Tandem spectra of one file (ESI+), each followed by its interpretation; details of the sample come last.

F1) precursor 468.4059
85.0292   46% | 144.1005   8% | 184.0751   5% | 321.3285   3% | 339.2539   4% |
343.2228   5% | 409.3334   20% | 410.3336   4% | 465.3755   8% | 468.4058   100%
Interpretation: Ion formula probably C28H54NO4+. A better scan would help confirm this. It comes off at 504 s.
Peaks:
- 468.4058: precursor
- 409.3334: C25H45O4+ (C3H9N lost)
- 339.2539: C20H35O4+ (C8H19N lost)
- 85.0292: C4H5O2+

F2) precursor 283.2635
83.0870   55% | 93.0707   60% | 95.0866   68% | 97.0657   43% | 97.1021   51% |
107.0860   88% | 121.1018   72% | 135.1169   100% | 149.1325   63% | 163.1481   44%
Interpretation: Likely formula C18H34O2 ([M+H]+, ion C18H35O2+). Likely class: Fatty Acyls. It comes off at 460 s.
Peaks:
- 149.1325: C11H17+ (C7H18O2 lost)
- 135.1169: C10H15+ (C8H20O2 lost)
- 121.1018: C9H13+ (C9H22O2 lost)
- 107.0860: C8H11+ (C10H24O2 lost)
- 97.1021: C7H13+ (C11H22O2 lost)
- 97.0657: C6H9O+ (C12H26O lost)
- 95.0866: C7H11+ (C11H24O2 lost)
- 93.0707: C7H9+ (C11H26O2 lost)

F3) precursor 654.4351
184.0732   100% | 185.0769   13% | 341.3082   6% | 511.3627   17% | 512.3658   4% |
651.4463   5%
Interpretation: Ion formula probably C32H65NO10P+. It comes off at 467 s.
Peaks:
- 511.3627: C29H51O7+ (C3H14NO3P lost)

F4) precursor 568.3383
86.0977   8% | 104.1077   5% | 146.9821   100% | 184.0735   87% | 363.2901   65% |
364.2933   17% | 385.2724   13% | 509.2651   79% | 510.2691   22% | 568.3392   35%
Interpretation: Likely formula C28H52NO7P ([M+Na]+, ion C28H52NNaO7P+). Likely class: Glycerophospholipids. It comes off at 417 s.
Peaks:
- 568.3392: precursor
- 509.2651: C25H43NaO7P+ (C3H9N lost)
- 363.2901: C23H39O3+
- 146.9821: C2H5NaO4P+
- 104.1077: C5H14NO+

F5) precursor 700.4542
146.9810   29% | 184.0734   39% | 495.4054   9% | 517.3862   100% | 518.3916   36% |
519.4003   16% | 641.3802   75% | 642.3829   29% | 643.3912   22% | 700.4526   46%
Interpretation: Likely formula C35H68NO9P ([M+Na]+, ion C35H68NNaO9P+). Likely class: Glycerophospholipids. It comes off at 522 s.
Peaks:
- 700.4526: precursor
- 641.3802: C32H59NaO9P+ (C3H9N lost)
- 517.3862: C30H54NaO5+ (C5H14NO4P lost)
- 146.9810: C3HNO6+•

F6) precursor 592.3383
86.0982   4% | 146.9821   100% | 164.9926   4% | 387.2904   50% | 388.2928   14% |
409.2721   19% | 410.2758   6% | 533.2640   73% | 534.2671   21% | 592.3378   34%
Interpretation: Likely the lipid LPC 22:5 (C30H52NO7P, [M+Na]+). It comes off at 414 s.
Peaks:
- 592.3378: precursor
- 533.2640: C27H43NaO7P+ (C3H9N lost)
- 387.2904: C25H39O3+
- 164.9926: C2H7NaO5P+
- 146.9821: C2H5NaO4P+

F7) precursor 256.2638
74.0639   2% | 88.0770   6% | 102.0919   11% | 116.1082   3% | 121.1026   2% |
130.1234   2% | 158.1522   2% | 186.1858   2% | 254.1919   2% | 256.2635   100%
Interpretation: Tentatively Palmitamide, CCCCCCCCCCCCCCCC(N)=O or a related isomer (C16H33NO, [M+H]+). A better scan would help confirm this. It comes off at 499 s.
Peaks:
- 256.2635: precursor
- 186.1858: C11H24NO+ (C5H10 lost)
- 130.1234: C7H16NO+ (C9H18 lost)
- 116.1082: C6H14NO+ (C10H20 lost)
- 102.0919: C5H12NO+ (C11H22 lost)
Structure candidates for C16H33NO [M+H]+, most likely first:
- Palmitamide, CCCCCCCCCCCCCCCC(N)=O 0.44
- N-methylpentadecanamide, CCCCCCCCCCCCCCC(=O)NC 0.04
- something else 0.52

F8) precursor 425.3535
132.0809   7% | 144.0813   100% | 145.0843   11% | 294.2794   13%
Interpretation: Likely formula C28H44N2O ([M+H]+, ion C28H45N2O+). Likely class: Indoles and derivatives. It comes off at 476 s.
Peaks:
- 294.2794: C19H36NO+ (C9H9N lost)
- 144.0813: C10H10N+
- 132.0809: C9H10N+

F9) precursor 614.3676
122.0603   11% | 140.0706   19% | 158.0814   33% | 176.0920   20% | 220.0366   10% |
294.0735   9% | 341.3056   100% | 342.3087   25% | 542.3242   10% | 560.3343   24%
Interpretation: Neutral losses: 3 H2O to 560.3343. Low-mass fragments fit 158.0814 C7H12NO3+, 122.0603 C7H8NO+. It comes off at 448 s.

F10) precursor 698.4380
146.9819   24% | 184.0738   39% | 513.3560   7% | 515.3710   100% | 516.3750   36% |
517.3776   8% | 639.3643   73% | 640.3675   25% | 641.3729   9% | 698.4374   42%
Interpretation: Ion formula probably C35H66NNaO9P+. It comes off at 491 s.
Peaks:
- 698.4374: precursor
- 639.3643: C32H57NaO9P+ (C3H9N lost)
- 146.9819: C2H5NaO4P+

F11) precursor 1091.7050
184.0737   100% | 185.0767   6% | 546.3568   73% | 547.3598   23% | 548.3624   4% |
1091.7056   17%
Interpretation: Likely the lipid LPC 20:3 (C28H52NO7P, [2M+H]+). This ion alone may not settle the call. It comes off at 417 s.

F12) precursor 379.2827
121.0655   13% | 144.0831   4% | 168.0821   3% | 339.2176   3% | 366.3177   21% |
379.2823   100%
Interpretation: The ion is C21H40NaO4+. This ion alone may not settle the call. It comes off at 515 s.

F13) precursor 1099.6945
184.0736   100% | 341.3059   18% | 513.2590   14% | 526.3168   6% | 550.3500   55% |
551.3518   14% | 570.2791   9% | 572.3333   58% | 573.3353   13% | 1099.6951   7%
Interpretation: The ion is C54H105N2O16P2+. This ion alone may not settle the call. Some main peaks are unassigned, so the spectrum may be mixed. It comes off at 446 s.

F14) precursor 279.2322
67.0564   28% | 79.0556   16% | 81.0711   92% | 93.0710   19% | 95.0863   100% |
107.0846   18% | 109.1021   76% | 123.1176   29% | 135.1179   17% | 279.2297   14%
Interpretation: Ion formula probably C18H31O2+. May be an in-source fragment. It comes off at 489 s.
Peaks:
- 279.2297: precursor
- 135.1179: C10H15+ (C8H16O2 lost)
- 123.1176: C9H15+ (C9H16O2 lost)
- 109.1021: C8H13+ (C10H18O2 lost)
- 95.0863: C7H11+ (C11H20O2 lost)
- 93.0710: C7H9+ (C11H22O2 lost)

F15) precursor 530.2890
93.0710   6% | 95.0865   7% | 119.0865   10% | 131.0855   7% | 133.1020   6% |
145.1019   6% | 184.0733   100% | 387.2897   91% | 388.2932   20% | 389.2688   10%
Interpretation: Ion formula probably C26H45NO8P+. It comes off at 420 s.
Peaks:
- 389.2688: C24H37O4+ (C2H8NO4P lost)
- 387.2897: C25H39O3+ (CH6NO5P lost)
- 145.1019: C11H13+
- 133.1020: C10H13+
- 131.0855: C10H11+
- 119.0865: C9H11+
- 95.0865: C7H11+
- 93.0710: C7H9+

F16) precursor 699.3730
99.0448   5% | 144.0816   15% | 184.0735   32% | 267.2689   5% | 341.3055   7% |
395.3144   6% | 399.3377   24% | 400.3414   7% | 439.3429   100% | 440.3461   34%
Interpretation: Formula candidates: C41H49F2N4O4+ 0.44; C38H50F3N4O5+ 0.37. Low-mass fragments fit 144.0816 C10H10N+. It comes off at 459 s.

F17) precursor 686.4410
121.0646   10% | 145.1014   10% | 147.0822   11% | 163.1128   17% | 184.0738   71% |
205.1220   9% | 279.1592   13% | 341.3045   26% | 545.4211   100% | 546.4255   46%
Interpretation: Ion formula probably C36H65NO9P+. A better scan would help confirm this. It comes off at 530 s.
Peaks:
- 545.4211: C34H57O5+ (C2H8NO4P lost)
- 341.3045: C21H41O3+
- 279.1592: C16H23O4+
- 205.1220: C13H17O2+
- 163.1128: C11H15O+
- 145.1014: C11H13+
- 121.0646: C8H9O+

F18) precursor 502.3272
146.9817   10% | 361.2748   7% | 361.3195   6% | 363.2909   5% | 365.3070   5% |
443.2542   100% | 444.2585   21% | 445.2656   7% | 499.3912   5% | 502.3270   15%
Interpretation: Likely formula C24H50NO6P ([M+Na]+, ion C24H50NNaO6P+). Likely class: Glycerophospholipids. It comes off at 437 s.
Peaks:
- 502.3270: precursor
- 443.2542: C21H41NaO6P+ (C3H9N lost)
- 365.3070: C23H41O3+ (CH9NNaO3P lost)
- 363.2909: C23H39O3+ (CH11NNaO3P lost)
- 361.2748: C23H37O3+ (CH13NNaO3P lost)
- 146.9817: C2H5NaO4P+

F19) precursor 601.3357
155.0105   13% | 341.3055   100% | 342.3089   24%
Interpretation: Likely the lipid LPI 18:0 (C27H53O12P, [M+H]+). It comes off at 436 s.
Peaks:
- 341.3055: C21H41O3+
- 155.0105: C3H8O5P+

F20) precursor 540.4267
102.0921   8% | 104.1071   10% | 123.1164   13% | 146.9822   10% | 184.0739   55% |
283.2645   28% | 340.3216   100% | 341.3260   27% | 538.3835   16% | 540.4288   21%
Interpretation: Low-mass fragments fit 123.1164 C9H15+, 104.1071 C5H14NO+, 102.0921 C5H12NO+. It comes off at 479 s.

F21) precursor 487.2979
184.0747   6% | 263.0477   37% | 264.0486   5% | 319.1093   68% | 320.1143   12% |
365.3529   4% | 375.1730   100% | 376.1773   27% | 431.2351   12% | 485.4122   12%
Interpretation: [M+H]+ of C29H43O4P; best candidate, uncertain: CC(C)(C)c1cc2c(c(C(C)(C)C)c1)OP(=O)(O)Oc1c(cc(C(C)(C)C)cc1C(C)(C)C)C2. Likely class: Organic phosphoric acids and derivatives. It comes off at 477 s.
Peaks:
- 431.2351: C25H36O4P+ (C4H8 lost)
- 375.1730: C21H28O4P+ (C8H16 lost)
- 319.1093: C17H20O4P+ (C12H24 lost)
- 263.0477: C13H12O4P+
Structure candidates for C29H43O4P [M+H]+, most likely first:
- CC(C)(C)c1cc2c(c(C(C)(C)C)c1)OP(=O)(O)Oc1c(cc(C(C)(C)C)cc1C(C)(C)C)C2 0.52
- CC(C)(C)c1ccc2c(C(C)(C)C)c1Cc1c(C(C)(C)C)ccc(c1C(C)(C)C)OP(=O)(O)O2 0.04
- COP1(=O)Oc2c(cc(C(C)(C)C)cc2C(C)(C)C)-c2cc(C(C)(C)C)cc(C(C)(C)C)c2O1 0.04
- CC(C)(C)c1cc2c(c(C(C)(C)C)c1)Cc1c(cc(C(C)(C)C)cc1C(C)(C)C)OP(=O)(O)O2 0.04
- something else 0.36

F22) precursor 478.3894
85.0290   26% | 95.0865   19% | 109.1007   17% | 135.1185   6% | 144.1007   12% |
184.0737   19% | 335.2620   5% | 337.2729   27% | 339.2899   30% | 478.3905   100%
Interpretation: Low-mass fragments fit 109.1007 C8H13+, 85.0290 C4H5O2+. It comes off at 480 s.

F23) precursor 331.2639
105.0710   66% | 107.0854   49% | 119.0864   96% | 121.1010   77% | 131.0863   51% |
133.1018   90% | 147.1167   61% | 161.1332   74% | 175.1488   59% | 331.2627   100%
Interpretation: Tentatively the lipid FA 22:4;O (C22H36O3, [M+H-H2O]+). It comes off at 517 s.
Peaks:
- 331.2627: precursor
- 175.1488: C13H19+ (C9H16O2 lost)
- 161.1332: C12H17+ (C10H18O2 lost)
- 147.1167: C11H15+ (C11H20O2 lost)
- 133.1018: C10H13+ (C12H22O2 lost)
- 131.0863: C10H11+
- 121.1010: C9H13+
- 119.0864: C9H11+
- 107.0854: C8H11+
- 105.0710: C8H9+

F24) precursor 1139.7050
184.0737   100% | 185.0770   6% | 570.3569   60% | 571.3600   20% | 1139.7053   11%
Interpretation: Ion formula probably C60H105N2O14P2+. It comes off at 414 s.

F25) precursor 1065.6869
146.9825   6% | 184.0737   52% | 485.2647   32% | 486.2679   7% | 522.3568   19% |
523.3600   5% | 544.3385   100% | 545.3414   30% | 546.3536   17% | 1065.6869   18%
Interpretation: The ion is C52H104N2NaO14P2+. Some main peaks are unassigned, so the spectrum may be mixed. It comes off at 426 s.

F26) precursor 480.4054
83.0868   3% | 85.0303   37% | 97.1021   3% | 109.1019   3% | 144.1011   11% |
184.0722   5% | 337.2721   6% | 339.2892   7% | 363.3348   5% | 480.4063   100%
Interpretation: Low-mass fragments fit 109.1019 C8H13+, 97.1021 C7H13+. It comes off at 504 s.

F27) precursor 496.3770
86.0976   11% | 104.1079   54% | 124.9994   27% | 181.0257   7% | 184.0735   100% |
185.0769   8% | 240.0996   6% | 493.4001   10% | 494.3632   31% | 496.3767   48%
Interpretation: Likely the lipid LPC O-17:0 (C25H54NO6P, [M+H]+). It comes off at 447 s.
Peaks:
- 496.3767: precursor
- 240.0996: C8H19NO5P+
- 181.0257: C5H10O5P+
- 124.9994: C2H6O4P+
- 104.1079: C5H14NO+
- 86.0976: C5H12N+

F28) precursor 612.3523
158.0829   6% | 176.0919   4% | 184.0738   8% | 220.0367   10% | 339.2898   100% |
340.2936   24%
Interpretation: Ion formula probably C28H55NO11P+. It comes off at 419 s.
Peaks:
- 339.2898: C21H39O3+
- 220.0367: C7H11NO5P+
- 176.0919: C7H14NO4+

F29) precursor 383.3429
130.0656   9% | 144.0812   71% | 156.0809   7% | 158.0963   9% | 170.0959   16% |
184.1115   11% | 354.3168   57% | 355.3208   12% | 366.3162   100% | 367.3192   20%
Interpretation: Likely formula C26H42N2 ([M+H]+, ion C26H43N2+). It comes off at 474 s.
Peaks:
- 366.3162: C26H40N+ (NH3 lost)
- 354.3168: C25H40N+ (CH3N lost)
- 170.0959: C12H12N+
- 158.0963: C11H12N+
- 156.0809: C11H10N+
- 144.0812: C10H10N+
- 130.0656: C9H8N+
Structure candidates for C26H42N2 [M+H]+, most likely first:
- 1-pentadecyl-2,3,4,9-tetrahydro-1H-pyrido[3,4-b]indole, CCCCCCCCCCCCCCCC1NCCc2c1[nH]c1ccccc21 0.50
- something else 0.50

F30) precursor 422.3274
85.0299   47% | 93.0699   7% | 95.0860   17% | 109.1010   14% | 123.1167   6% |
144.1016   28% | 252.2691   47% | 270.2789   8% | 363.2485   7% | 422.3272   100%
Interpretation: Ion formula probably C25H44NO4+. It comes off at 413 s.
Peaks:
- 422.3272: precursor
- 270.2789: C17H36NO+ (C8H8O3 lost)
- 252.2691: C17H34N+ (C8H10O4 lost)
- 144.1016: C7H14NO2+
- 123.1167: C9H15+
- 109.1010: C8H13+
- 95.0860: C7H11+
- 93.0699: C7H9+

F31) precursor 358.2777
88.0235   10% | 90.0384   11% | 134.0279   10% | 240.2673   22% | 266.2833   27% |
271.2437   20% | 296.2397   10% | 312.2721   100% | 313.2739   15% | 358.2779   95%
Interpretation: Formula candidates: C20H40NO2S+ 0.71. The first would be C20H39NO2S as [M+H]+. If C20H40NO2S+: fragment formulas: 312.2721 C19H38NS+, 271.2437 C20H31+, 134.0279 C4H8NO2S+. Neutral losses: CH2O2 to 312.2721. It comes off at 457 s.

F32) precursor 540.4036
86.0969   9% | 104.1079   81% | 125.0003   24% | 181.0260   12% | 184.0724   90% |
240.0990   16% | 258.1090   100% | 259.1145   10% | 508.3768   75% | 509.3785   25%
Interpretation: Neutral losses: CH4O to 508.3768. Low-mass fragments fit 104.1079 C5H14NO+, 86.0969 C5H12N+. It comes off at 468 s.

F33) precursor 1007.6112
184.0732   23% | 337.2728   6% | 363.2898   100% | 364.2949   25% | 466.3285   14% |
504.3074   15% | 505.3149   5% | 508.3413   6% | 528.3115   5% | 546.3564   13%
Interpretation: Likely the lipid LPE 20:3 (C25H46NO7P, [2M+H]+). This ion alone may not settle the call. It comes off at 416 s.
Peaks:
- 466.3285: C23H49NO6P+
- 363.2898: C23H39O3+

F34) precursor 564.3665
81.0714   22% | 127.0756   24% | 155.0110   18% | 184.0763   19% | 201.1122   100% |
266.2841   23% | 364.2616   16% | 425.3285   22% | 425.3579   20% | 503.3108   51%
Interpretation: Ion formula probably C28H55NO8P+. It comes off at 468 s.
Peaks:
- 425.3285: C25H45O5+ (C3H10NO3P lost)
- 364.2616: C18H39NO4P+
- 266.2841: C18H36N+
- 201.1122: C10H17O4+
- 155.0110: C3H8O5P+
- 127.0756: C7H11O2+

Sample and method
Source given for the study: food metagenome
Instrument: maXis
Extract: ethanol
Material: beef
Method: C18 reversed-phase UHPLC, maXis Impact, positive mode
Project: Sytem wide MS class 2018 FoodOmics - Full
Tags: GFOP, MS course project, food, beverage, tomato, tea
